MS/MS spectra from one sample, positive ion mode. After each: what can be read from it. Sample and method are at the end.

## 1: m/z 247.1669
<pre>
83.0621;3
107.0618;6
124.0875;100 [C6H10N3+]
125.0904;6
148.0867;27 [C8H10N3+ loss of C4H9N3]
149.0862;1
165.1144;11 [C8H13N4+ loss of C4H6N2]
189.1047;1
230.1386;1
</pre>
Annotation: Tentative composition C12H19N6+. Elutes at 13.2 min.

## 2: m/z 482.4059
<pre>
89.0614;27
133.0861;100
165.0925;14
177.1134;48
178.1160;16
195.1166;14
203.0491;13
239.1490;11 [C10H23O6+]
283.1748;82 [C12H27O7+]
365.1086;23
</pre>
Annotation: Likely formula C25H52O7 ([M+NH4]+, ion C25H56NO7+). Elutes at 8.1 min.
Chance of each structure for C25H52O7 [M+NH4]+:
CCCCCCCCCCCCCOCCOCCOCCOCCOCCOCCO 24%
CCCCCCCCCCCC(C)OCCOCCOCCOCCOCCOCCO (in silico) 8%
none of these 68%

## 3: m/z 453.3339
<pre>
187.0366;100 [C9H8NaO3+]
188.0406;10
189.0407;1
205.0474;6
453.3339;13 [C28H46NaO3+ precursor]
</pre>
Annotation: Tentative composition C28H46NaO3+. Elutes at 10.6 min.
Chance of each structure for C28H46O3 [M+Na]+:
Cc1c(O)cc2c(c1C=O)OC(C)(CCCC(C)CCCC(C)CCCC(C)C)CC2 11%
Cc1cc(O)c(C=O)c2c1OC(C)(CCCC(C)CCCC(C)CCCC(C)C)CC2 10%
CC(=O)c1c(O)ccc2c1OC(C)(CCCC(C)CCCC(C)CCCC(C)C)CC2 6%
CC(=O)c1cc2c(cc1O)OC(C)(CCCC(C)CCCC(C)CCCC(C)C)CC2 4%
none of these 69%

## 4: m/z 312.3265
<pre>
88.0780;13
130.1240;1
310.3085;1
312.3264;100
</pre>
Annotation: Ion formula C20H42NO+; adduct and structure open. This scan alone may not settle the call. Elutes at 9.4 min.

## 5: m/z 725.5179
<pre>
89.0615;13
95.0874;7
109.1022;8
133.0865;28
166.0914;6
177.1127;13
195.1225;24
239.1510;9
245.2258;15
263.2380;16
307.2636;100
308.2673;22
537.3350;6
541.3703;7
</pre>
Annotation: Small ions: 133.0865 C6H13O3+. Commonly read as 133.0865 (polyethylene glycol unit), though other structures fit. Elutes at 10.6 min.

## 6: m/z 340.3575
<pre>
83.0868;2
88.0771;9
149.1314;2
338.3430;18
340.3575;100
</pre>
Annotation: Ion formula C22H46NO+; adduct and structure open. Elutes at 10.0 min.

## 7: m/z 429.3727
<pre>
149.0969;6 [C10H13O+]
151.0754;7 [C9H11O2+]
163.1123;9 [C11H15O+]
164.0831;17 [C10H12O2+•]
165.0559;8
165.0910;100 [C10H13O2+]
166.0948;11
167.0699;22
177.0907;12 [C11H13O2+]
191.1061;9 [C12H15O2+]
205.1216;12
207.1032;5
219.1375;5 [C14H19O2+]
429.3730;9 [C29H49O2+ precursor]
</pre>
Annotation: Tentative composition C29H49O2+. Elutes at 10.7 min.
Chance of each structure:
Cc1c(C)c2c(c(C)c1O)C=CC(C)(CCCC(C)CCCC(C)CCCC(C)C)O2 as [M+H]+ 30%
Tocopherylquinone, CC1=C(C)C(=O)C(CCC(C)(O)CCCC(C)CCCC(C)CCCC(C)C)=C(C)C1=O as [M+H-H2O]+ 7%
none of these 63%

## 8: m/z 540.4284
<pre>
102.0918;12 [C5H12NO+]
123.1156;10
195.0886;5
241.1448;2
283.2622;30
284.2659;5
300.2887;4
340.3206;100 [C21H42NO2+]
341.3241;22
342.3265;2
365.1015;3
366.3353;6
367.3481;2
540.4271;28 [C31H58NO6+ precursor]
</pre>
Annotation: Likely formula C31H57NO6 ([M+H]+, ion C31H58NO6+). Likely class: Fatty Acyls. Elutes at 7.8 min.
Chance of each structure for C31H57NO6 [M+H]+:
CCCCCCCCCCCCCCCC(=O)OCCN1C(C)(C)CC(OC(=O)CCC(=O)O)CC1(C)C (in silico) 23%
none of these 77%

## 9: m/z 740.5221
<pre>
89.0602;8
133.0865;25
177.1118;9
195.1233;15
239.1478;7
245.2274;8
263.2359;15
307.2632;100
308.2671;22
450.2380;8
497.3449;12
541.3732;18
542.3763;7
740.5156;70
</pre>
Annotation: Small ions: 133.0865 C6H13O3+, 89.0602 C4H9O2+. Commonly read as 133.0865 (polyethylene glycol unit), though other structures fit. Elutes at 10.0 min.

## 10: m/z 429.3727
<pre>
137.0959;6 [C9H13O+]
149.0960;10 [C10H13O+]
163.1120;10 [C11H15O+]
164.0832;8
165.0910;100 [C10H13O2+]
166.0951;10
167.0696;5
175.1117;4 [C12H15O+]
177.0908;14 [C11H13O2+]
191.1067;12 [C12H15O2+]
205.1211;13
219.1375;7 [C14H19O2+]
233.1534;4 [C15H21O2+]
429.3736;11 [C29H49O2+ precursor]
</pre>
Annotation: Tentative composition C29H49O2+. Elutes at 10.1 min.
Chance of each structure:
Cc1c(C)c2c(c(C)c1O)C=CC(C)(CCCC(C)CCCC(C)CCCC(C)C)O2 as [M+H]+ 30%
Tocopherylquinone, CC1=C(C)C(=O)C(CCC(C)(O)CCCC(C)CCCC(C)CCCC(C)C)=C(C)C1=O as [M+H-H2O]+ 7%
none of these 63%

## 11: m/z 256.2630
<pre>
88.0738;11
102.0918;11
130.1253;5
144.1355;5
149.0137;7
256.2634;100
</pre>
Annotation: Tentative composition C16H34NO+. Elutes at 8.3 min.

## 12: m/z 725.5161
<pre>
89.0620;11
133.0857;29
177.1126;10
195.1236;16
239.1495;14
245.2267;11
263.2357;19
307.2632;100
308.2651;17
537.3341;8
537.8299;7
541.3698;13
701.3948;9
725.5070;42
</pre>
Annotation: Small ions: 133.0857 C6H13O3+. Commonly read as 133.0857 (polyethylene glycol unit), though other structures fit. Elutes at 10.1 min.

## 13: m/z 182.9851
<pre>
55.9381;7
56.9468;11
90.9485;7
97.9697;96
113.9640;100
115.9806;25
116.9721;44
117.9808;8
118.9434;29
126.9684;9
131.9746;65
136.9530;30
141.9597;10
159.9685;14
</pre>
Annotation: Reads as inorganic or metal-containing ion. Elutes at 13.3 min.

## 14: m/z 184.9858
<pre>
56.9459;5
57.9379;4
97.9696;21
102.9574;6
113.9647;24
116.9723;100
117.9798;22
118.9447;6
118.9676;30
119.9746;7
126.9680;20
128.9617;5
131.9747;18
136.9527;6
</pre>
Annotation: Reads as inorganic or metal-containing ion. Elutes at 13.3 min.

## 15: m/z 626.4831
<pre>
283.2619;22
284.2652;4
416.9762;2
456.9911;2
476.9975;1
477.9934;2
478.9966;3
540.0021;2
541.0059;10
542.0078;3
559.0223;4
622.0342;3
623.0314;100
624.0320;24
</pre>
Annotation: Ion formula C32H68NO10+; adduct and structure open. Some main peaks are unassigned, so the spectrum may be mixed. Elutes at 8.9 min.

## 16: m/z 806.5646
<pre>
146.9818;65 [C2H5NaO4P+]
184.0726;70
283.2622;56
284.2678;22
307.2632;54 [C20H35O2+]
378.2607;21 [C20H37NNaO4+]
601.5153;24 [C37H70NaO4+]
602.5238;14
623.5045;61 [C41H67O4+]
624.5078;20
747.4937;54 [C41H73NaO8P+ loss of C3H9N]
748.4958;28
749.5037;16
806.5671;100 [C44H82NNaO8P+ precursor]
</pre>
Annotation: Tentative composition C44H82NNaO8P+. Likely class: Glycerophospholipids. This scan alone may not settle the call. Elutes at 8.8 min.

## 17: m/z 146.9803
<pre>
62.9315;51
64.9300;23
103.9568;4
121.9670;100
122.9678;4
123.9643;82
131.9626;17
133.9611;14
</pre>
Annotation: Reads as inorganic or metal-containing ion. Elutes at 13.1 min.

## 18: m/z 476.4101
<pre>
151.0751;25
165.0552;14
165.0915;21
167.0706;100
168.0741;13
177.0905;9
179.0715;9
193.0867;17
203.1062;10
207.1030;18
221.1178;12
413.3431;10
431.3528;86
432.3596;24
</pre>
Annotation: Candidate ion formulas, none certain: C30H54NO3+, score 0.89. Top candidate: [M+H]+ of C30H53NO3. Assuming C30H54NO3+: fragments: 431.3528 C28H47O3+, 413.3431 C28H45O2+, 221.1178 C13H17O3+, 203.1062 C13H15O2+, 193.0867 C11H13O3+, 177.0905 C11H13O2+, 167.0706 C9H11O3+, 165.0915 C10H13O2+, 165.0552 C9H9O3+, 151.0751 C9H11O2+. Mass differences fit C2H7N to 431.3528. Elutes at 10.6 min.

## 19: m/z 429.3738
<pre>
137.0574;7
137.0947;8
149.0950;9
151.0751;11 [C9H11O2+]
163.0769;6
164.0811;18
165.0915;100 [C10H13O2+]
166.0930;20
167.0708;22
175.1127;8 [C12H15O+]
177.0885;16
191.1090;8
205.1225;15 [C13H17O2+]
429.3732;14 [C29H49O2+ precursor]
</pre>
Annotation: Tentative composition C29H49O2+. Elutes at 11.2 min.

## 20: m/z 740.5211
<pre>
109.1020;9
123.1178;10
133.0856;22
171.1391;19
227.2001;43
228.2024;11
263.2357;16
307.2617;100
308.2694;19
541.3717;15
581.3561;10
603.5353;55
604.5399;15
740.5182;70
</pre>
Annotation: No confident match or formula. Elutes at 9.5 min.

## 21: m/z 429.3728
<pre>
137.0954;4 [C9H13O+]
149.0947;6
151.0750;3
163.0759;12 [C10H11O2+]
163.1118;6 [C11H15O+]
164.0824;11
165.0909;100 [C10H13O2+]
166.0948;11
167.0701;4
177.0906;9 [C11H13O2+]
191.1079;8 [C12H15O2+]
205.1227;11 [C13H17O2+]
219.1393;4
429.3724;8 [C29H49O2+ precursor]
</pre>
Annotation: Likely formula C29H48O2 ([M+H]+, ion C29H49O2+). Likely class: Prenol lipids. Elutes at 9.6 min.
Chance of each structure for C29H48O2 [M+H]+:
Cc1c(C)c2c(c(C)c1O)CCC(C)(C=CCC(C)CCCC(C)CCCC(C)C)O2 19%
Cc1c(C)c2c(c(C)c1O)CCC(C)(CCCC(C)CCCC(C)CCC1CC1C)O2 5%
C=C(C)C(CCC(C)CCCC(C)C)CCC1(C)CCc2c(C)c(O)c(C)c(C)c2O1 4%
CCCCCCCCCCCCCC=CCC1(C)CCc2c(C)c(O)c(C)c(C)c2O1 3%
none of these 69%

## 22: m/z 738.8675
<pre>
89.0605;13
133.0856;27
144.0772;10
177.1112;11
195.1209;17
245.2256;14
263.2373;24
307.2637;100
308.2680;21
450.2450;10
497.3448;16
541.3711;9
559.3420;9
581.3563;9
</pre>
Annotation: Small ions: 144.0772 C5H10N3O2+. Elutes at 10.4 min.

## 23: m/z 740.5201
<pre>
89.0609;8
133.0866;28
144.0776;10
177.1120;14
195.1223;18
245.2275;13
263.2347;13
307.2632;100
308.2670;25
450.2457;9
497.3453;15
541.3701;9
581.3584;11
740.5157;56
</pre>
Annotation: Small ions: 133.0866 C6H13O3+. Commonly read as 133.0866 (polyethylene glycol unit), though other structures fit. Elutes at 10.3 min.

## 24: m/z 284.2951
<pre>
84.0822;5
98.0974;4 [C6H12N+]
115.9652;4
266.2847;25 [C18H36N+ loss of H2O]
284.2945;100 [C18H38NO+ precursor]
</pre>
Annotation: Likely formula C18H37NO ([M+H]+, ion C18H38NO+). Elutes at 9.8 min.

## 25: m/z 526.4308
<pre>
89.0604;38
133.0865;99
134.0901;9
165.0922;76 [C10H13O2+]
166.0946;12
177.1129;24
178.1177;6
191.1394;100
192.1429;7
221.1383;6
283.1745;6 [C12H27O7+]
327.2002;41
328.2013;10
</pre>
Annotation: Likely formula C27H56O8 ([M+NH4]+, ion C27H60NO8+). This scan alone may not settle the call. Elutes at 8.1 min.
Chance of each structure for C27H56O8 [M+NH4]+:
CCCCCCCCCCCCCOCCOCCOCCOCCOCCOCCOCCO 13%
CC(C)CCCCCCCCCCOCCOCCOCCOCCOCCOCCOCCO 11%
none of these 76%

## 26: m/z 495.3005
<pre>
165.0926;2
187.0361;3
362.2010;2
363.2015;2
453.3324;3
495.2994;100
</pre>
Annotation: Tentative composition C33H39N2O2+. This scan alone may not settle the call. Elutes at 9.8 min.

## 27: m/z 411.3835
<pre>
67.0558;3
81.0699;6 [C6H9+]
86.0982;2
109.1021;100 [C8H13+]
110.1049;8
124.9984;2
158.1892;2
184.0742;6
264.2667;3
265.2709;4
267.2727;4
</pre>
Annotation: Tentative composition C26H51O3+. This scan alone may not settle the call. Elutes at 9.8 min.

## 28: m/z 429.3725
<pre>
149.0941;8
163.1074;5
164.0826;10
164.1066;9
165.0902;100 [C10H13O2+]
166.0939;10
167.0704;6
177.0908;6 [C11H13O2+]
191.1071;7 [C12H15O2+]
205.1234;12 [C13H17O2+]
219.1366;4
415.3801;11
416.3881;3
429.3787;7
</pre>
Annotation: Ion formula C29H49O2+; adduct and structure open. Likely class: Prenol lipids. This scan alone may not settle the call. Elutes at 9.3 min.
Chance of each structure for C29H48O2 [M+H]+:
C=C(C)CCCC(C)CCCC(C)CCCC1(C)CCc2c(C)c(O)c(C)c(C)c2O1 30%
C=C(C)C(CCC(C)CCCC(C)C)CCC1(C)CCc2c(C)c(O)c(C)c(C)c2O1 3%
none of these 67%

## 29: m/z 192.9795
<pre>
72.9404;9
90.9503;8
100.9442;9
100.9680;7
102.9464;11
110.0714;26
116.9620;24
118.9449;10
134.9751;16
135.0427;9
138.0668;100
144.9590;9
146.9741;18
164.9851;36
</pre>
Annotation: Reads as inorganic or metal-containing ion. Elutes at 13.3 min.

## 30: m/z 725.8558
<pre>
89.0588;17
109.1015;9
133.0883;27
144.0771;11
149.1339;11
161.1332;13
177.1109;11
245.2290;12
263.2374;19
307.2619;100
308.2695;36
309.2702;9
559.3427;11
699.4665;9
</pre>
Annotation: Small ions: 161.1332 C12H17+, 144.0771 C5H10N3O2+, 109.1015 C8H13+. Elutes at 11.1 min.

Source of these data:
Source given for the study: food metagenome
MS platform: maXis
Method: dilution 1x
Material: Yerba Mate Traditional
Title: GFOP - subsets - Qemistree
Tags: food, global foodomics
MassIVE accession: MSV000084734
